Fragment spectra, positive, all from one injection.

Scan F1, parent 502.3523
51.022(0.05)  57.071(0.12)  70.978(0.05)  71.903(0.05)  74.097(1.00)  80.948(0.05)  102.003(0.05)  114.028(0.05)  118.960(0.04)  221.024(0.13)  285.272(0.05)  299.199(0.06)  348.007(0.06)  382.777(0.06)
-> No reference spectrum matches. Ranked ion formulas (unconfirmed): C30H48NO5+ 0.18. By mass alone: 74.097 C4H12N+. RT 9.7 min.

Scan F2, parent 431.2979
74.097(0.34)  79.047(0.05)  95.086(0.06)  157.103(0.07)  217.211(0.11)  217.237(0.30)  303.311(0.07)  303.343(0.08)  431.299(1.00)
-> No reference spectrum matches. No formula scored well. By mass alone: 95.086 C7H11+, 74.097 C4H12N+. RT 8.6 min.

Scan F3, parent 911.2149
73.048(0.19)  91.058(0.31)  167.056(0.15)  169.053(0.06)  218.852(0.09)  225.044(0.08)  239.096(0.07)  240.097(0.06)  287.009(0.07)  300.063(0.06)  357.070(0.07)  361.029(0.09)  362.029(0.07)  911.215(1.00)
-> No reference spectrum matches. No formula scored well. RT 13.2 min.

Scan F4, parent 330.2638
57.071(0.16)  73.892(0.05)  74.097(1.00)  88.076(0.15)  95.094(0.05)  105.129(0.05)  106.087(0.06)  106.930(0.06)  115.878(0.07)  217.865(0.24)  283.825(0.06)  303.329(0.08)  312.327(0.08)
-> The ion is C18H36NO4+. A better scan would help confirm this. Estimated probability 0.97. RT 9.1 min.
Fragment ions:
106.087: C4H12NO2+
88.076: C4H10NO+
74.097: C4H12N+
57.071: C4H9+
Chance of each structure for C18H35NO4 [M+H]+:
3-[2-carboxyethyl(dodecyl)amino]propanoic acid, CCCCCCCCCCCCN(CCC(=O)O)CCC(=O)O: 0.25
something else: 0.75

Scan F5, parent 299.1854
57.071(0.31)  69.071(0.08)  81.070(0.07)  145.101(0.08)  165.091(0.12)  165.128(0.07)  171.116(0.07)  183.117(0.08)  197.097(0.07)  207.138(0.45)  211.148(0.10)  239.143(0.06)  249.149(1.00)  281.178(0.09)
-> C16H27O5+; most likely C16H26O5 as [M+H]+. No structure assigned. Estimated probability 0.88. RT 9.0 min.
Fragment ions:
249.149: C15H21O3+ (loss of CH6O2)
207.138: C13H19O2+ (loss of C3H8O3)
197.097: C14H13O+ (loss of C2H14O4)
183.117: C14H15+ (loss of C2H12O5)
165.128: C11H17O+ (loss of C5H10O4)
165.091: C10H13O2+ (loss of C6H14O3)
145.101: C11H13+ (loss of C5H14O5)
81.070: C6H9+
69.071: C5H9+
57.071: C4H9+

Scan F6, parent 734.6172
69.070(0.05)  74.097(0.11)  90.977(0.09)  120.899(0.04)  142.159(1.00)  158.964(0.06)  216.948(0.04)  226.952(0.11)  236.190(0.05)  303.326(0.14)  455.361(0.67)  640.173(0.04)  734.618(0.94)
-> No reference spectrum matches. Ranked ion formulas (unconfirmed): C40H85N3O6P+ 0.45. By mass alone: 142.159 C9H20N+, 74.097 C4H12N+. RT 12.8 min.

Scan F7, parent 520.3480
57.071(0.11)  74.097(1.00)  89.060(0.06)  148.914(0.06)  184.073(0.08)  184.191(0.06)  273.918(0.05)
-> Best ion formula, uncertain: C26H50NO9+. Estimated probability 0.81. RT 9.5 min.
Fragment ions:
89.060: C4H9O2+
57.071: C4H9+

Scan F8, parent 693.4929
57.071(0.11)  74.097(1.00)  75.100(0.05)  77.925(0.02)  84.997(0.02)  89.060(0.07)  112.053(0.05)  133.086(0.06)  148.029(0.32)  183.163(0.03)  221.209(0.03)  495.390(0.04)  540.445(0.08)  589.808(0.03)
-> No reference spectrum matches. No formula scored well. By mass alone: 133.086 C6H13O3+, 89.060 C4H9O2+, 74.097 C4H12N+. RT 11.0 min.

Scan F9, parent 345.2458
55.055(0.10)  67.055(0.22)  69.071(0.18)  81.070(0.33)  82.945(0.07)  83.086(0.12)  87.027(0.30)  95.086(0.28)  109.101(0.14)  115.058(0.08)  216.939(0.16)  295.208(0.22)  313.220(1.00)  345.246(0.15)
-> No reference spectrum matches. No formula scored well. Neutral losses: CH4O to 313.220. By mass alone: 109.101 C8H13+, 95.086 C7H11+, 83.086 C6H11+, 81.070 C6H9+, 69.071 C5H9+. RT 11.4 min.

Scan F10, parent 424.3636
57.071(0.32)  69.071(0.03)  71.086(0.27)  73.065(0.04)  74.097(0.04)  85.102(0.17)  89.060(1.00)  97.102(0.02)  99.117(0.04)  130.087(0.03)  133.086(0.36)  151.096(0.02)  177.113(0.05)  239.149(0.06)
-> [M+NH4]+ of C22H46O6; a weak lead is Laureth-5, CCCCCCCCCCCCOCCOCCOCCOCCOCCO or something close to it. Class: Organooxygen compounds. Estimated probability 0.69. RT 10.5 min.
Fragment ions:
239.149: C10H23O6+ (loss of C12H27N)
85.102: C6H13+
73.065: C4H9O+
71.086: C5H11+
57.071: C4H9+
Chance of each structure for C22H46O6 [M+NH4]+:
Laureth-5, CCCCCCCCCCCCOCCOCCOCCOCCOCCO: 0.69
CCCCCC(C)CCCCCOCCOCCOCCOCCOCCO: 0.07
CCCCCCCCC(C)CCOCCOCCOCCOCCOCCO: 0.06
CCCCCCC(C)CCCCOCCOCCOCCOCCOCCO: 0.03
something else: 0.15

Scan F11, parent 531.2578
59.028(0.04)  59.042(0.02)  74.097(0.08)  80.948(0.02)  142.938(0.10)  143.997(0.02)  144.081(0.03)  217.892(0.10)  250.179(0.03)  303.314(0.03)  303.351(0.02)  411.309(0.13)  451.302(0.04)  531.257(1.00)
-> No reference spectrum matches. No formula scored well. Neutral losses: SO3 to 451.302. By mass alone: 74.097 C4H12N+. RT 11.3 min.

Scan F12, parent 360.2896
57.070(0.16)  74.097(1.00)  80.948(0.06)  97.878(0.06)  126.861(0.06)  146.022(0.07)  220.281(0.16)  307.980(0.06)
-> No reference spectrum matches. Ranked ion formulas (unconfirmed): C23H38NO2+ 0.72. If right, neutral C23H37NO2, [M+H]+. If C23H38NO2+: fragments: 74.097 C4H12N+, 57.070 C4H9+. RT 10.0 min.

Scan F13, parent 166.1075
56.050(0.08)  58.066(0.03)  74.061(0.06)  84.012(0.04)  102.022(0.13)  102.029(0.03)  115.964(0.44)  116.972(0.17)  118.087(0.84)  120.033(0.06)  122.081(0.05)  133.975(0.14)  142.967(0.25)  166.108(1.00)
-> The ion is C6H16NO4+. RT 9.7 min.

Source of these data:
Source given for the study: environmental samples
Mass spectrometer: Q Exactive HF
Preparation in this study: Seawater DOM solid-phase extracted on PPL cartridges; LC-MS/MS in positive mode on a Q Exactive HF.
Sample metadata: method: LC-MS/MS positive mode, Q Exactive HF; material: seawater dissolved organic matter; setting: ocean cast 12; extract: PPL solid-phase extraction
Data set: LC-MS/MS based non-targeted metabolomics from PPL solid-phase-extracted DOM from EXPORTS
Keywords: DOM, LC-MS/MS
